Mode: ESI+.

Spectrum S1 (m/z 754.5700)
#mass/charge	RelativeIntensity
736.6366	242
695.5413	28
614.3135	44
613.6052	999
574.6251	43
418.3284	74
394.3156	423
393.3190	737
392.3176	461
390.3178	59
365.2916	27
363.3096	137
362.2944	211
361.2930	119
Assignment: Ranked ion formulas (unconfirmed): C41H82NNaO7P+ (score 0.37, explains 78%). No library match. Observed at 49.6 min.

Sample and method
Sample origin: Homo sapiens
Mass spectrometer: LTQ Orbitrap Velos
Preparation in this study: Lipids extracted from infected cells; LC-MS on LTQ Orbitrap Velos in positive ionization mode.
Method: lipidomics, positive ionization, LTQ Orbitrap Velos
Material: cells
Strain: 2B4
Time: 60 h post-infection
Dose: MOI 5
Treatment: mock infection
Data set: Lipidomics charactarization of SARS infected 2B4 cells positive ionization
Keywords: proteomics
